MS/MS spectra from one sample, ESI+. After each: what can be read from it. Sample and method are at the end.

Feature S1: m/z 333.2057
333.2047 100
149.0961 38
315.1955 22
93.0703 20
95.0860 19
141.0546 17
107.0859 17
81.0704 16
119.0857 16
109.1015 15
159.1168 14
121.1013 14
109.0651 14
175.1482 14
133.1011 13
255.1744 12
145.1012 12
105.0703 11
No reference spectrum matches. No formula scored well. Precursor loses H2O to 315.1955. Fragments with one fitting formula: 159.1168 C12H15+, 149.0961 C10H13O+, 145.1012 C11H13+, 141.0546 C7H9O3+, 133.1011 C10H13+, 121.1013 C9H13+, 119.0857 C9H11+, 109.1015 C8H13+, 109.0651 C7H9O+, 107.0859 C8H11+, 105.0703 C8H9+, 95.0860 C7H11+, 93.0703 C7H9+, 81.0704 C6H9+. Retention 9.5 min.

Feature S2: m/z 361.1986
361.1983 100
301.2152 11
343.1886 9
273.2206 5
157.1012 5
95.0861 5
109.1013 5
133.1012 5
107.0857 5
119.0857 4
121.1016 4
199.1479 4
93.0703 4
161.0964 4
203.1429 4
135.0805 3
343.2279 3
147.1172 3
Tentative composition C19H30NaO5+. (p = 0.63). Retention 9.2 min.
Peak assignments: 361.1983: C19H30NaO5+ (precursor); 343.1886: C19H28NaO4+ (H2O lost); 203.1429: C14H19O+; 199.1479: C15H19+; 161.0964: C11H13O+; 157.1012: C12H13+; 147.1172: C11H15+; 135.0805: C9H11O+; 133.1012: C10H13+; 121.1016: C9H13+; 119.0857: C9H11+; 109.1013: C8H13+; 107.0857: C8H11+; 95.0861: C7H11+; 93.0703: C7H9+

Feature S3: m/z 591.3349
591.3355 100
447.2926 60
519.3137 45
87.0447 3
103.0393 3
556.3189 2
Tentative composition C27H52NaO12+. (p = 0.68). Retention 9.1 min.
Peak assignments: 591.3355: C27H52NaO12+ (precursor); 519.3137: C24H48NaO10+ (C3H4O2 lost); 447.2926: C21H44NaO8+; 103.0393: C4H7O3+; 87.0447: C4H7O2+

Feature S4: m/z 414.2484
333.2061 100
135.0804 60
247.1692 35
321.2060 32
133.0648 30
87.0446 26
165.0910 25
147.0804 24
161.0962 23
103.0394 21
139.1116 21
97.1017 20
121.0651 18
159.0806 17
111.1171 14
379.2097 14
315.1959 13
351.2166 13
Tentative composition C21H36NO7+. (p = 0.82). Retention 9.2 min.
Peak assignments: 351.2166: C20H31O5+ (CH5NO2 lost); 333.2061: C20H29O4+ (CH7NO3 lost); 321.2060: C19H29O4+ (C2H7NO3 lost); 315.1959: C20H27O3+ (CH9NO4 lost); 247.1692: C16H23O2+; 165.0910: C10H13O2+; 161.0962: C11H13O+; 159.0806: C11H11O+; 147.0804: C10H11O+; 139.1116: C9H15O+; 135.0804: C9H11O+; 133.0648: C9H9O+; 121.0651: C8H9O+; 111.1171: C8H15+; 103.0394: C4H7O3+; 97.1017: C7H13+; 87.0446: C4H7O2+

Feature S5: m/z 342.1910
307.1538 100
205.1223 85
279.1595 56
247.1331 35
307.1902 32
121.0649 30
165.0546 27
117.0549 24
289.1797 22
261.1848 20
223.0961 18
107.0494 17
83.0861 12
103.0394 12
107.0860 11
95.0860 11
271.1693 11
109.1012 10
Tentative composition C17H28NO6+. (p = 0.86). Retention 8.3 min.
Peak assignments: 307.1538: C17H23O5+ (H2O + NH3 lost); 279.1595: C16H23O4+ (CH5NO2 lost); 247.1331: C15H19O3+ (C2H9NO3 lost); 223.0961: C12H15O4+; 205.1223: C13H17O2+; 165.0546: C9H9O3+; 121.0649: C8H9O+; 117.0549: C5H9O3+; 109.1012: C8H13+; 107.0860: C8H11+; 107.0494: C7H7O+; 103.0394: C4H7O3+; 95.0860: C7H11+; 83.0861: C6H11+

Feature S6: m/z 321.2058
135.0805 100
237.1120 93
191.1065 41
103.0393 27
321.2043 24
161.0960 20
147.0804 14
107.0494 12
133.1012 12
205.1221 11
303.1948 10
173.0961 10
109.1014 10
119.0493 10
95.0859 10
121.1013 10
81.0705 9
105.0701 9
Ion formula C19H29O4+; adduct and structure open. This scan alone may not settle the call. (p = 0.97). Retention 8.7 min.
Peak assignments: 321.2043: C19H29O4+ (precursor); 237.1120: C13H17O4+ (C6H12 lost); 205.1221: C13H17O2+; 191.1065: C12H15O2+; 173.0961: C12H13O+; 161.0960: C11H13O+; 147.0804: C10H11O+; 135.0805: C9H11O+; 133.1012: C10H13+; 121.1013: C9H13+; 119.0493: C8H7O+; 109.1014: C8H13+; 107.0494: C7H7O+; 105.0701: C8H9+; 103.0393: C4H7O3+; 95.0859: C7H11+; 81.0705: C6H9+

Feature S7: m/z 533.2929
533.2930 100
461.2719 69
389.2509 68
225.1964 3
C24H46NaO11+; most likely C24H46O11 as [M+Na]+. No structure assigned. (p = 0.74). Retention 8.5 min.
Peak assignments: 533.2930: C24H46NaO11+ (precursor); 461.2719: C21H42NaO9+ (C3H4O2 lost); 389.2509: C18H38NaO7+

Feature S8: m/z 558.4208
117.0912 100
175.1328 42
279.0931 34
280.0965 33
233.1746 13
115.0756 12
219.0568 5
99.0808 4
[M+NH4]+ of C27H56O10; probably PPG (9), CC(O)COC(C)COC(C)COC(C)COC(C)COC(C)COC(C)COC(C)COC(C)CO or a near isomer. Class: Organooxygen compounds. (p = 0.70). Retention 8.4 min.
Peak assignments: 233.1746: C12H25O4+; 175.1328: C9H19O3+; 117.0912: C6H13O2+; 115.0756: C6H11O2+; 99.0808: C6H11O+
Candidates for C27H56O10 [M+NH4]+, with the chance of each: PPG (9), CC(O)COC(C)COC(C)COC(C)COC(C)COC(C)COC(C)COC(C)COC(C)CO, p=0.40; other, p=0.60

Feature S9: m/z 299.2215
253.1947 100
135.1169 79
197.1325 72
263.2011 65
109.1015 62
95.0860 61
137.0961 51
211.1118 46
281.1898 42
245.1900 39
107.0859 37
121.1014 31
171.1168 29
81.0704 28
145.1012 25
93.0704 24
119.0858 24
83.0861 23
Ion formula C17H31O4+; adduct and structure open. (p = 1.00). Retention 9.7 min.
Peak assignments: 263.2011: C17H27O2+ (2 H2O lost); 245.1900: C17H25O+ (3 H2O lost); 197.1325: C15H17+; 145.1012: C11H13+; 137.0961: C9H13O+; 135.1169: C10H15+; 121.1014: C9H13+; 119.0858: C9H11+; 109.1015: C8H13+; 107.0859: C8H11+; 95.0860: C7H11+; 93.0704: C7H9+; 83.0861: C6H11+; 81.0704: C6H9+

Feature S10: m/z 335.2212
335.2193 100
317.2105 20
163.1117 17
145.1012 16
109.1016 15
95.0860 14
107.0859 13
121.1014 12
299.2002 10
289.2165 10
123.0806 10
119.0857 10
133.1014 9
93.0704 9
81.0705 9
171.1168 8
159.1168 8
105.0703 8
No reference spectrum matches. No formula scored well. Precursor loses H2O to 317.2105, 2 H2O to 299.2002, CH2O2 to 289.2165. Fragments with one fitting formula: 171.1168 C13H15+, 163.1117 C11H15O+, 159.1168 C12H15+, 145.1012 C11H13+, 133.1014 C10H13+, 123.0806 C8H11O+, 121.1014 C9H13+, 119.0857 C9H11+, 109.1016 C8H13+, 107.0859 C8H11+, 105.0703 C8H9+, 95.0860 C7H11+, 93.0704 C7H9+. Retention 9.4 min.

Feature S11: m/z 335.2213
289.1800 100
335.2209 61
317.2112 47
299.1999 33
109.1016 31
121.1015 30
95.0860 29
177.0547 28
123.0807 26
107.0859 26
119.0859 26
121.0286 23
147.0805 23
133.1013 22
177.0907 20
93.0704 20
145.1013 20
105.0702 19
C20H31O4+; most likely C20H30O4 as [M+H]+. No structure assigned. (p = 0.84). Retention 9.1 min.
Peak assignments: 335.2209: C20H31O4+ (precursor); 317.2112: C20H29O3+ (H2O lost); 289.1800: C18H25O3+ (C2H6O lost); 177.0907: C11H13O2+; 177.0547: C10H9O3+; 147.0805: C10H11O+; 145.1013: C11H13+; 133.1013: C10H13+; 123.0807: C8H11O+; 121.1015: C9H13+; 121.0286: C7H5O2+; 119.0859: C9H11+; 109.1016: C8H13+; 107.0859: C8H11+; 105.0702: C8H9+; 95.0860: C7H11+; 93.0704: C7H9+

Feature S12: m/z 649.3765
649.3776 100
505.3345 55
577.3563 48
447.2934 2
Tentative composition C30H58NaO13+. (p = 0.56). Retention 9.2 min.
Peak assignments: 649.3776: C30H58NaO13+ (precursor); 577.3563: C27H54NaO11+ (C3H4O2 lost); 505.3345: C24H50NaO9+; 447.2934: C21H44NaO8+

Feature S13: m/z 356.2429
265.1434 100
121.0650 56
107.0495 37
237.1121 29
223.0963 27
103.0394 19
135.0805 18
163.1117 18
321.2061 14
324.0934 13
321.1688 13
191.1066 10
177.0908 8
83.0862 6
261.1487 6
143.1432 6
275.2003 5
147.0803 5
C19H34NO5+; most likely C19H30O5 as [M+NH4]+. No structure assigned. Some main peaks are unassigned, so the spectrum may be mixed. Retention 9.0 min.

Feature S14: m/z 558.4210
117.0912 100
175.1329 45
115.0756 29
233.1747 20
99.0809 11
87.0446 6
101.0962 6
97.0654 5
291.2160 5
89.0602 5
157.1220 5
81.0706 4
[M+NH4]+ of C27H56O10; best candidate, uncertain: PPG (9), CC(O)COC(C)COC(C)COC(C)COC(C)COC(C)COC(C)COC(C)COC(C)CO. Class: Organooxygen compounds. (p = 0.66). Retention 8.6 min.
Peak assignments: 291.2160: C15H31O5+; 233.1747: C12H25O4+; 175.1329: C9H19O3+; 157.1220: C9H17O2+; 117.0912: C6H13O2+; 115.0756: C6H11O2+; 101.0962: C6H13O+; 99.0809: C6H11O+; 97.0654: C6H9O+; 89.0602: C4H9O2+; 87.0446: C4H7O2+; 81.0706: C6H9+
Candidates for C27H56O10 [M+NH4]+, with the chance of each: PPG (9), CC(O)COC(C)COC(C)COC(C)COC(C)COC(C)COC(C)COC(C)COC(C)CO, p=0.66; other, p=0.34

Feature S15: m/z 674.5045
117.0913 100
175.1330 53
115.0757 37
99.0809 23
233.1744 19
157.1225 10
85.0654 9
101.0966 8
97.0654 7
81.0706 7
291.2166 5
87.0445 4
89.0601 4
[M+NH4]+ of C33H68O12; best candidate, uncertain: PPG (11), CC(O)COC(C)COC(C)COC(C)COC(C)COC(C)COC(C)COC(C)COC(C)COC(C)COC(C)CO. Class: Organooxygen compounds. (p = 0.69). Retention 9.7 min.
Peak assignments: 291.2166: C15H31O5+; 233.1744: C12H25O4+; 175.1330: C9H19O3+; 157.1225: C9H17O2+; 117.0913: C6H13O2+; 115.0757: C6H11O2+; 101.0966: C6H13O+; 99.0809: C6H11O+; 97.0654: C6H9O+; 89.0601: C4H9O2+; 87.0445: C4H7O2+; 85.0654: C5H9O+; 81.0706: C6H9+
Candidates for C33H68O12 [M+NH4]+, with the chance of each: PPG (11), CC(O)COC(C)COC(C)COC(C)COC(C)COC(C)COC(C)COC(C)COC(C)COC(C)COC(C)CO, p=0.69; other, p=0.31

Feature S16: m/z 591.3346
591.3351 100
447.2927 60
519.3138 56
Tentative composition C27H52NaO12+. (p = 0.68). Retention 8.5 min.
Peak assignments: 591.3351: C27H52NaO12+ (precursor); 519.3138: C24H48NaO10+ (C3H4O2 lost); 447.2927: C21H44NaO8+

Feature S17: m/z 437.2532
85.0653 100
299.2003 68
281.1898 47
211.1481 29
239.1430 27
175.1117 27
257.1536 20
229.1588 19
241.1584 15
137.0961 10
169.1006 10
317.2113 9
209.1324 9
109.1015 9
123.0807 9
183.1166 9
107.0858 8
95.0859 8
C24H37O7+; most likely C24H36O7 as [M+H]+. No structure assigned. Class: Prenol lipids. (p = 0.77). Retention 9.8 min.
Peak assignments: 317.2113: C20H29O3+; 299.2003: C20H27O2+; 257.1536: C17H21O2+; 241.1584: C17H21O+; 239.1430: C17H19O+; 229.1588: C16H21O+; 211.1481: C16H19+; 209.1324: C16H17+; 183.1166: C14H15+; 175.1117: C12H15O+; 169.1006: C13H13+; 137.0961: C9H13O+; 123.0807: C8H11O+; 109.1015: C8H13+; 107.0858: C8H11+; 95.0859: C7H11+; 85.0653: C5H9O+

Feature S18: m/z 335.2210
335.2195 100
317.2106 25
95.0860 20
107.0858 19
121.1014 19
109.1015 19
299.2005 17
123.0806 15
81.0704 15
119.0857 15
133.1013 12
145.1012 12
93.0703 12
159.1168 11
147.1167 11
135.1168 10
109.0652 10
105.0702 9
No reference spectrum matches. No formula scored well. Precursor loses H2O to 317.2106, 2 H2O to 299.2005. Fragments with one fitting formula: 159.1168 C12H15+, 147.1167 C11H15+, 145.1012 C11H13+, 135.1168 C10H15+, 133.1013 C10H13+, 123.0806 C8H11O+, 121.1014 C9H13+, 119.0857 C9H11+, 109.1015 C8H13+, 109.0652 C7H9O+, 107.0858 C8H11+, 105.0702 C8H9+, 95.0860 C7H11+, 93.0703 C7H9+, 81.0704 C6H9+. Retention 9.9 min.

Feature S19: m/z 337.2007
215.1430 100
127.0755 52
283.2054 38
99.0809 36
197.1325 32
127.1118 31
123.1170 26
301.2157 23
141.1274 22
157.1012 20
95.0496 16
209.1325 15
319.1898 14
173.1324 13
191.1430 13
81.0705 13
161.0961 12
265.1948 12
C19H29O5+; most likely C19H28O5 as [M+H]+. No structure assigned. (p = 0.84). Retention 9.2 min.
Peak assignments: 215.1430: C15H19O+; 209.1325: C16H17+; 191.1430: C13H19O+; 173.1324: C13H17+; 161.0961: C11H13O+; 157.1012: C12H13+; 141.1274: C9H17O+; 127.1118: C8H15O+; 127.0755: C7H11O2+; 123.1170: C9H15+; 99.0809: C6H11O+; 95.0496: C6H7O+; 81.0705: C6H9+

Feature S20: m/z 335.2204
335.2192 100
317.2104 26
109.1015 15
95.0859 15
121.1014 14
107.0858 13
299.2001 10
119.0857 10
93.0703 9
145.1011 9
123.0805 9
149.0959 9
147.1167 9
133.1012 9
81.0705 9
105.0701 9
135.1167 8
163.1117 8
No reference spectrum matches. No formula scored well. Precursor loses H2O to 317.2104, 2 H2O to 299.2001. Fragments with one fitting formula: 163.1117 C11H15O+, 149.0959 C10H13O+, 147.1167 C11H15+, 145.1011 C11H13+, 135.1167 C10H15+, 133.1012 C10H13+, 123.0805 C8H11O+, 121.1014 C9H13+, 119.0857 C9H11+, 109.1015 C8H13+, 107.0858 C8H11+, 105.0701 C8H9+, 95.0859 C7H11+, 93.0703 C7H9+, 81.0705 C6H9+. Retention 9.7 min.

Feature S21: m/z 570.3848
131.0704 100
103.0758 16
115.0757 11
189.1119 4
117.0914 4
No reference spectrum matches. Ranked ion formulas (unconfirmed): C27H56NO11+ (95% of fragment height). Top candidate: [M+NH4]+ of C27H52O11. If C27H56NO11+: assigned ions: 189.1119 C9H17O4+, 131.0704 C6H11O3+, 117.0914 C6H13O2+, 115.0757 C6H11O2+, 103.0758 C5H11O2+. Retention 8.9 min.

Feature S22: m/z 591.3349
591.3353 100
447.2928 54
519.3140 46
Tentative composition C27H52NaO12+. (p = 0.68). Retention 9.0 min.
Peak assignments: 591.3353: C27H52NaO12+ (precursor); 519.3140: C24H48NaO10+ (C3H4O2 lost); 447.2928: C21H44NaO8+

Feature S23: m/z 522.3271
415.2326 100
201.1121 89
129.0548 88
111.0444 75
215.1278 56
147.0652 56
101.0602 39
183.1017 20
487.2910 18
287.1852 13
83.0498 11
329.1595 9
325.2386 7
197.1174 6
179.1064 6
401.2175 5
C25H48NO10+; most likely C25H44O10 as [M+NH4]+. No structure assigned. (p = 0.96). Retention 8.9 min.
Peak assignments: 487.2910: C25H43O9+ (H2O + NH3 lost); 325.2386: C19H33O4+; 287.1852: C15H27O5+; 215.1278: C11H19O4+; 201.1121: C10H17O4+; 197.1174: C11H17O3+; 183.1017: C10H15O3+; 179.1064: C11H15O2+; 147.0652: C6H11O4+; 129.0548: C6H9O3+; 111.0444: C6H7O2+; 101.0602: C5H9O2+; 83.0498: C5H7O+

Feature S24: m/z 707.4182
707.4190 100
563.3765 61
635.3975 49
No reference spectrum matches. No formula scored well. Retention 9.5 min.

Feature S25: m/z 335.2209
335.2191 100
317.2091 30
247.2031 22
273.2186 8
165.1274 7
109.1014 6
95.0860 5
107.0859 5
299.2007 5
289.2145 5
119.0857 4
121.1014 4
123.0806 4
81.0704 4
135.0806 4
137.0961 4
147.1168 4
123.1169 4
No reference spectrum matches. No formula scored well. Precursor loses 2 H2O to 299.2007. Fragments with one fitting formula: 165.1274 C11H17O+, 147.1168 C11H15+, 137.0961 C9H13O+, 135.0806 C9H11O+, 123.1169 C9H15+, 123.0806 C8H11O+, 121.1014 C9H13+, 119.0857 C9H11+, 109.1014 C8H13+, 107.0859 C8H11+, 95.0860 C7H11+, 81.0704 C6H9+. Retention 9.6 min.

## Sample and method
Source given for the study: environmental samples
Acquired on: Q Exactive
Preparation in this study: Seawater (400 mL) solid phase extraction on PPL cartridges, eluted with 100% methanol; reverse phase C18 LC-MS/MS on Q Exactive.
Method: C18 reverse phase, Q Exactive
Extract: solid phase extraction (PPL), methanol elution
Material: seawater dissolved organic matter
Depth (m): 11
Setting: nearshore
Dataset: DOM samples from Aruba 2019
